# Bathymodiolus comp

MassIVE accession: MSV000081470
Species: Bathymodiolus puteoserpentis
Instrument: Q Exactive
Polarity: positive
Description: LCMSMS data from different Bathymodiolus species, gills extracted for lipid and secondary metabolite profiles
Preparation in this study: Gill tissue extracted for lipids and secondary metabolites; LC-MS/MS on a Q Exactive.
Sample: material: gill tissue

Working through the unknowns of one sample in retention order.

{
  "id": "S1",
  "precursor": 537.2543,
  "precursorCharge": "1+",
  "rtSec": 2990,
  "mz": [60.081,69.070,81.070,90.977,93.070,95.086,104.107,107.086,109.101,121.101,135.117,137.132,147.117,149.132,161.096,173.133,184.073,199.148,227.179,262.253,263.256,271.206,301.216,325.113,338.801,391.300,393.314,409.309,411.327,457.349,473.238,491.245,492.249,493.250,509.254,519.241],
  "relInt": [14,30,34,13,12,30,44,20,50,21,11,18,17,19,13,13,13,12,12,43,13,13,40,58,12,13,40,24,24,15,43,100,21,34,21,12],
  "ann": ["C3H10N+","C5H9+","C6H9+","","C7H9+","C7H11+","C5H14NO+","C8H11+","C8H13+","C9H13+","C10H15+","C10H17+","C11H15+","C11H17+","C11H13O+","C13H17+","C7H10N3O3+","C15H19+","C17H23+","","","C19H27O+","","","","","","","","","C21H35N3O9+•","","","","",""]
}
Tentative composition C25H37N4O9+. This spectrum alone may not be enough to confirm it. Estimated probability 0.72.

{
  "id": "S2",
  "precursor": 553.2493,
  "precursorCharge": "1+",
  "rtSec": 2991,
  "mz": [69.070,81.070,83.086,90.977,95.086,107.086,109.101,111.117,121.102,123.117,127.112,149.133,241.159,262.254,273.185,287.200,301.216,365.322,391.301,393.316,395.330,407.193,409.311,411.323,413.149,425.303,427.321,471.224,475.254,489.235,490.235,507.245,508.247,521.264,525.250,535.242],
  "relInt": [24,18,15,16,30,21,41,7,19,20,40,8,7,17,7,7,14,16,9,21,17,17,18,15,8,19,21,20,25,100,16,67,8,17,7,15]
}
Mass differences fit CH2O2 to 507.245, CH2O2 + H2O to 489.235, C6H10O4 to 407.193. By mass alone: 149.133 C11H17+, 127.112 C8H15O+, 123.117 C9H15+, 121.102 C9H13+, 111.117 C8H15+, 109.101 C8H13+, 107.086 C8H11+, 95.086 C7H11+, 83.086 C6H11+, 81.070 C6H9+, 69.070 C5H9+.

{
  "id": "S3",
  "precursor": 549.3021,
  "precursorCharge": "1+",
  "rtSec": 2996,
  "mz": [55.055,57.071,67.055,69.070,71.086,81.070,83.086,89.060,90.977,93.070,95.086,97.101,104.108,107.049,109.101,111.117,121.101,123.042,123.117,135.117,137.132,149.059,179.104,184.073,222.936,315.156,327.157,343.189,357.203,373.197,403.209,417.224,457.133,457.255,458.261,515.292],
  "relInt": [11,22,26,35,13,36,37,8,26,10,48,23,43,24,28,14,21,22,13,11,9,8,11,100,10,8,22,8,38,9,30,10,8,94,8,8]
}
By mass alone: 135.117 C10H15+, 123.117 C9H15+, 121.101 C9H13+, 111.117 C8H15+, 109.101 C8H13+, 107.049 C7H7O+, 104.108 C5H14NO+, 97.101 C7H13+, 95.086 C7H11+, 93.070 C7H9+, 89.060 C4H9O2+, 83.086 C6H11+, 81.070 C6H9+, 71.086 C5H11+, 69.070 C5H9+, 67.055 C5H7+, 57.071 C4H9+, 55.055 C4H7+.

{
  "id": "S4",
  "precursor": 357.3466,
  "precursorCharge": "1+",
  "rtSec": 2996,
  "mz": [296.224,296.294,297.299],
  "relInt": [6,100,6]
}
Tentative composition C21H45N2O2+.

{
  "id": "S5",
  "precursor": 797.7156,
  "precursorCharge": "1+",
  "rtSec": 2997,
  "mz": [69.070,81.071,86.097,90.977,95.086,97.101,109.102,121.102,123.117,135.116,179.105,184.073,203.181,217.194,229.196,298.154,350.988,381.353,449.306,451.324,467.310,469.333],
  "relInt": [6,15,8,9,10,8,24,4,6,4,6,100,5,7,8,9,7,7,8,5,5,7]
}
By mass alone: 123.117 C9H15+, 109.102 C8H13+, 97.101 C7H13+, 95.086 C7H11+, 86.097 C5H12N+, 81.071 C6H9+, 69.070 C5H9+.

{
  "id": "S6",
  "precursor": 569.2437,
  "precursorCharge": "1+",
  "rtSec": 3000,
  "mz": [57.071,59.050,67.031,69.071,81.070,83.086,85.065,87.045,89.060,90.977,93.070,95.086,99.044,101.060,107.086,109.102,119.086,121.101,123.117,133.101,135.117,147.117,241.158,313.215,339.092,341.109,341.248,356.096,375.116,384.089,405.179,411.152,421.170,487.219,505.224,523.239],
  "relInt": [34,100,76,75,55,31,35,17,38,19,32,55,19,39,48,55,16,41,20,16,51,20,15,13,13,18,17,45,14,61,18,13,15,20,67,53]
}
Mass differences fit CH2O2 to 523.239. By mass alone: 147.117 C11H15+, 135.117 C10H15+, 133.101 C10H13+, 123.117 C9H15+, 121.101 C9H13+, 119.086 C9H11+, 109.102 C8H13+, 107.086 C8H11+, 101.060 C5H9O2+, 99.044 C5H7O2+, 95.086 C7H11+, 93.070 C7H9+, 89.060 C4H9O2+, 87.045 C4H7O2+, 85.065 C5H9O+, 83.086 C6H11+, 81.070 C6H9+, 69.071 C5H9+, 57.071 C4H9+.

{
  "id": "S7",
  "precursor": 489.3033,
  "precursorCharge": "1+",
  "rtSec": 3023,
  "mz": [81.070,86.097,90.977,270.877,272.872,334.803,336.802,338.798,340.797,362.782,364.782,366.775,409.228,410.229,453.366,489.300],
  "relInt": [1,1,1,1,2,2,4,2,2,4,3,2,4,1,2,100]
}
By mass alone: 86.097 C5H12N+, 81.070 C6H9+.

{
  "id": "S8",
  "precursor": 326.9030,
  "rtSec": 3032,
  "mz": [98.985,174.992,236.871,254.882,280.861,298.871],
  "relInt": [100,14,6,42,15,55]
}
Likely inorganic or metal-containing ion. Estimated probability 0.80.

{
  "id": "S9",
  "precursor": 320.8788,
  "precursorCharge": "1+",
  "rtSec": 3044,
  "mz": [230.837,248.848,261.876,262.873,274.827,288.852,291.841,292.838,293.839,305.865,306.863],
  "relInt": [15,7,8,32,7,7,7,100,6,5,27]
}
Likely inorganic or metal-containing ion. Estimated probability 0.80.

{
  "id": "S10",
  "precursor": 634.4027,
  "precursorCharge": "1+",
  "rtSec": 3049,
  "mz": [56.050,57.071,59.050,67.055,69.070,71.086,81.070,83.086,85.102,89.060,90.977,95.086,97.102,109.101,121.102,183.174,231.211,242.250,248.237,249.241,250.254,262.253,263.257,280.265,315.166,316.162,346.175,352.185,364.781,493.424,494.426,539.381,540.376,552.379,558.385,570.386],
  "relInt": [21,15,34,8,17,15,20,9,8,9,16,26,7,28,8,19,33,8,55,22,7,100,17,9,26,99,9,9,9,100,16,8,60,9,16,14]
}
By mass alone: 121.102 C9H13+, 109.101 C8H13+, 97.102 C7H13+, 95.086 C7H11+, 89.060 C4H9O2+, 85.102 C6H13+, 83.086 C6H11+, 81.070 C6H9+, 71.086 C5H11+, 69.070 C5H9+, 67.055 C5H7+, 57.071 C4H9+, 56.050 C3H6N+.

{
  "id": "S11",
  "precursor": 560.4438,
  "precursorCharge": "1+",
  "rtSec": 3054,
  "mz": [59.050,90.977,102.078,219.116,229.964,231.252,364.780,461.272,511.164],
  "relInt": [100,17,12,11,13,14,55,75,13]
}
Tentative composition C31H63NO5P+.

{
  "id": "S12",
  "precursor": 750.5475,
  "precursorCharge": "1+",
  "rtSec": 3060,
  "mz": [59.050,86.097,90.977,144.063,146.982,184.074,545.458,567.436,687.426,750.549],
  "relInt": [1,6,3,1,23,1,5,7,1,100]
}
Ion formula C41H77NNaO9+; adduct and structure open. Another ion of the same compound would help confirm this.

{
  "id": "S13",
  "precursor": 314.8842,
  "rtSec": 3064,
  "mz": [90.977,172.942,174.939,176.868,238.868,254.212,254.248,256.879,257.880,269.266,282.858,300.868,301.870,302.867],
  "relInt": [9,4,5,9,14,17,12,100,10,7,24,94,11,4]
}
Likely inorganic or metal-containing ion. Estimated probability 0.80.

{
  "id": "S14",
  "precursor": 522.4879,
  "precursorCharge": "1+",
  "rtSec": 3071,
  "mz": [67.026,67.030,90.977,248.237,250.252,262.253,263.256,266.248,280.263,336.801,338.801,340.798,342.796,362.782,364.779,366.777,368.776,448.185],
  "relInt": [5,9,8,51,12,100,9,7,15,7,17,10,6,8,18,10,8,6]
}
Ion formula C33H64NO3+; adduct and structure open.

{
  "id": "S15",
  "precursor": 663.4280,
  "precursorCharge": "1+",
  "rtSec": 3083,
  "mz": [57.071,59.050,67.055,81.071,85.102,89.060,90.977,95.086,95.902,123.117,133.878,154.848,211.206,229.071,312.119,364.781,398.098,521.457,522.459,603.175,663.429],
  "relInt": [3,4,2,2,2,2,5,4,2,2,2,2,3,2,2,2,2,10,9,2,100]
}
By mass alone: 123.117 C9H15+, 95.086 C7H11+, 89.060 C4H9O2+, 85.102 C6H13+, 81.071 C6H9+.

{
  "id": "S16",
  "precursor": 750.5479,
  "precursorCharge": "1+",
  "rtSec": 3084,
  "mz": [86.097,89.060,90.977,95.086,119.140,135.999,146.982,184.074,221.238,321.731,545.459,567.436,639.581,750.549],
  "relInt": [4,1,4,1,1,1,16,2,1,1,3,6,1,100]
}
Tentative composition C41H77NNaO9+. Another ion of the same compound would help confirm this.
